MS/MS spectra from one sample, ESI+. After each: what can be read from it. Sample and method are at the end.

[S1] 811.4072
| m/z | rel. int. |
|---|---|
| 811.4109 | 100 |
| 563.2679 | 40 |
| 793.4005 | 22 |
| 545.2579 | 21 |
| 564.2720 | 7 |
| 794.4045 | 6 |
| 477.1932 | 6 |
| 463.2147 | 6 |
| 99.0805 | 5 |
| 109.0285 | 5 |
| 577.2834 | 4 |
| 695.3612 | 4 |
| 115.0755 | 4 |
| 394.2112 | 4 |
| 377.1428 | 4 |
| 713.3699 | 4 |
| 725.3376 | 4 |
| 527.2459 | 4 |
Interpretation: Low-mass fragments fit 115.0755 C6H11O2+, 109.0285 C6H5O2+, 99.0805 C6H11O+. It comes off at 390 s.

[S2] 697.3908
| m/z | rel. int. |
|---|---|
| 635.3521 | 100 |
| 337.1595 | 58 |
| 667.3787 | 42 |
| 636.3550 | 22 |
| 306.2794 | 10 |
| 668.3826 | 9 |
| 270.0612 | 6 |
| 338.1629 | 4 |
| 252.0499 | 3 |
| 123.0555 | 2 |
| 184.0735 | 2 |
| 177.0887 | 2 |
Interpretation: Formula candidates: C35H57N2O12+ (80% of fragment height). It comes off at 439 s.

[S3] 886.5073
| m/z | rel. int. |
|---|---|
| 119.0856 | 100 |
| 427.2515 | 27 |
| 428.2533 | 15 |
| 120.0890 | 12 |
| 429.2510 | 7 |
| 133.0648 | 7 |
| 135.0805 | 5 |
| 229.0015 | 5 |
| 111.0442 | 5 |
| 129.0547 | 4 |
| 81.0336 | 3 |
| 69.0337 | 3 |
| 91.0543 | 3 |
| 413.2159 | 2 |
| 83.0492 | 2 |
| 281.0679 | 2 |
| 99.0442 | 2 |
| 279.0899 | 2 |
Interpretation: Low-mass fragments fit 135.0805 C9H11O+, 119.0856 C9H11+, 111.0442 C6H7O2+. It comes off at 628 s.

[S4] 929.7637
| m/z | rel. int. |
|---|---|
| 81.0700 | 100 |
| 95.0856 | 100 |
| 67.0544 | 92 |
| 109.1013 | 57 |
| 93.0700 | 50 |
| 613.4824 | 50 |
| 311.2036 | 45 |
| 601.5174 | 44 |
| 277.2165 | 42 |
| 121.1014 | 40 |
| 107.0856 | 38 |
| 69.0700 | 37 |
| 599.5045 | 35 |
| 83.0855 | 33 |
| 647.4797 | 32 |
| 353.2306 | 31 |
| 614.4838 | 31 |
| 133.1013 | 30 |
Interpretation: Ion formula probably C57H102NO8+. It comes off at 701 s.

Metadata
Organism or sample type: Alternaria
Acquired on: Q Exactive
Sample: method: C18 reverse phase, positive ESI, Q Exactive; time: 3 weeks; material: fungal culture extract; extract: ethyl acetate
Dataset: Chemical and Genetic Fungal Diversity
MassIVE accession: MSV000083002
